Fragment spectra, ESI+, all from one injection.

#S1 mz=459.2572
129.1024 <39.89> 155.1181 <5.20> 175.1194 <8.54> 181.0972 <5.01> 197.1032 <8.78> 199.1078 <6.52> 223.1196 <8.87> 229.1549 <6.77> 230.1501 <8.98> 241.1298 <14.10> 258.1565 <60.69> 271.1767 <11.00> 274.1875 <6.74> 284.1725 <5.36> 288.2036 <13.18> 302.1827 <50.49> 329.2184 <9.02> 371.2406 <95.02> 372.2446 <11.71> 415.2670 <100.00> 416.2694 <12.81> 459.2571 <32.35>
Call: Formula candidates: C19H35N6O7+, score 0.09. Precursor loses CO2 to 415.2670. Low-mass fragments fit 155.1181 C8H15N2O+. RT 1.2 min.

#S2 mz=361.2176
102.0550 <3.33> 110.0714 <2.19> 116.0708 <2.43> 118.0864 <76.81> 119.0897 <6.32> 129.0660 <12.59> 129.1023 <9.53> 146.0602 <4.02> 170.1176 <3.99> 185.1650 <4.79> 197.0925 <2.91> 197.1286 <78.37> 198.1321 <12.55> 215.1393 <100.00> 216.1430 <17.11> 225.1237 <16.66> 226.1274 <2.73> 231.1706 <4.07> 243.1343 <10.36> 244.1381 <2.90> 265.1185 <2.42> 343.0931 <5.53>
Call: Ion formula probably C16H30N3O6+. The selected precursor is its M+1 isotope peak. Confidence 0.50. RT 1.7 min.

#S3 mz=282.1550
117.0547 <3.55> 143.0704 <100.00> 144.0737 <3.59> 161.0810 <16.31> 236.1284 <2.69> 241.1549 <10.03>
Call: Formula candidates: C11H24NO7+, score 0.73. If C11H24NO7+: peaks explained: 161.0810 C7H13O4+, 143.0704 C7H11O3+. RT 1.8 min.

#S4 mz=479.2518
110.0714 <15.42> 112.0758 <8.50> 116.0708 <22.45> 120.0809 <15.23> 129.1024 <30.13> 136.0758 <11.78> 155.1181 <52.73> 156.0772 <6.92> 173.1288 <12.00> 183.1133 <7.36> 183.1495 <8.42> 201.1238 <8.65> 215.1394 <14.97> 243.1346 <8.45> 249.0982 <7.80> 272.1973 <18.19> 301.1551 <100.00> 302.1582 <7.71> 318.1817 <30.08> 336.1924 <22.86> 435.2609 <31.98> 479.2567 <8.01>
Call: Precursor loses CO2 to 435.2609. Low-mass fragments fit 173.1288 C8H17N2O2+, 156.0772 C6H10N3O2+, 155.1181 C8H15N2O+, 136.0758 C8H10NO+, 116.0708 C5H10NO2+, 112.0758 C6H10NO+, 110.0714 C5H8N3+. Possible markers: 110.0714 (histidine immonium). RT 2.1 min.

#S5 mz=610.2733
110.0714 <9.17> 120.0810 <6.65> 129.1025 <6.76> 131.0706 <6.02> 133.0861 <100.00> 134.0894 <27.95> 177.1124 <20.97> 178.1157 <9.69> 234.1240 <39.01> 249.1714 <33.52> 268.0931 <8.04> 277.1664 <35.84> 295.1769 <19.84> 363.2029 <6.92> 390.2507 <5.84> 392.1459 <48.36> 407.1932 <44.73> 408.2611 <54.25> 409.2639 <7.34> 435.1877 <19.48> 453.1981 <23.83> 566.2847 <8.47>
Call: Precursor loses C8H13NO5 to 407.1932. Low-mass fragments fit 133.0861 C6H13O3+, 131.0706 C6H11O3+, 110.0714 C5H8N3+. Possible markers: 133.0861 (polyethylene glycol unit). RT 3.0 min.

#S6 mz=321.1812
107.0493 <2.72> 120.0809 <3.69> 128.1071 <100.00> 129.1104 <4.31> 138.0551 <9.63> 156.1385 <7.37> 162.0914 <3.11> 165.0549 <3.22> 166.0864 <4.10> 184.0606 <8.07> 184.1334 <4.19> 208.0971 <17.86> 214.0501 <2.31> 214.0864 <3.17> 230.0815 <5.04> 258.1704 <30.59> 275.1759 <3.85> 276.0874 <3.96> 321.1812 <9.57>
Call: Ion C17H25N2O4+, likely [M+H]+ of C17H24N2O4; structure open. Confidence 0.78. RT 3.1 min.
Annotated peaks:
321.1812 = C17H25N2O4+ (precursor)
208.0971 = C11H14NO3+
184.1334 = C10H18NO2+
184.0606 = C8H10NO4+
166.0864 = C9H12NO2+
156.1385 = C9H18NO+
138.0551 = C7H8NO2+
128.1071 = C7H14NO+

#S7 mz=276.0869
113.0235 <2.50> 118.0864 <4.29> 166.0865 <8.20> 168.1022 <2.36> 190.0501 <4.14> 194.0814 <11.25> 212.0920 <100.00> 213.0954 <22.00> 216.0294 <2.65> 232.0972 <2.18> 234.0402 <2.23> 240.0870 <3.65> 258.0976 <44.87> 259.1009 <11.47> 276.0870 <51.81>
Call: The ion is C14H14NO5+. Another ion of the same compound would help confirm this. RT 3.5 min.

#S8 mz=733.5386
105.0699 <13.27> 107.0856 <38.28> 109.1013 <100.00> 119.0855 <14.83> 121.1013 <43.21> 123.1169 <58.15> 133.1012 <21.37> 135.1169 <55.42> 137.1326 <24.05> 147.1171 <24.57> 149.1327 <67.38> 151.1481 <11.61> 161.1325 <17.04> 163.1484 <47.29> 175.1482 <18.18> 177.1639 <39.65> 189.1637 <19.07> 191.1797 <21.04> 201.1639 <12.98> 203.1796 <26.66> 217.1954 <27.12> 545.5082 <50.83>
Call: Formula candidates: C40H78O9P+, score 0.68; C47H73O6+, score 0.09. If right, neutral C40H77O9P, [M+H]+. If C40H78O9P+: assigned ions: 545.5082 C33H70O3P+, 217.1954 C16H25+, 203.1796 C15H23+, 201.1639 C15H21+, 191.1797 C14H23+, 189.1637 C14H21+, 177.1639 C13H21+, 175.1482 C13H19+, 163.1484 C12H19+, 161.1325 C12H17+, 151.1481 C11H19+, 149.1327 C11H17+, 147.1171 C11H15+, 137.1326 C10H17+, 135.1169 C10H15+, 133.1012 C10H13+, 123.1169 C9H15+, 121.1013 C9H13+, 119.0855 C9H11+, 109.1013 C8H13+, 107.0856 C8H11+, 105.0699 C8H9+. RT 6.2 min.

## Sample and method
Source: Variovorax sp. GV051
Mass spectrometer: Q Exactive
Extract: methanol-water (1:1)
Strain: Variovorax sp. GV051
Material: culture supernatant
Method: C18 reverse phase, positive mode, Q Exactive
Medium: R2A
Title: Populus trees 153 microbial isolates
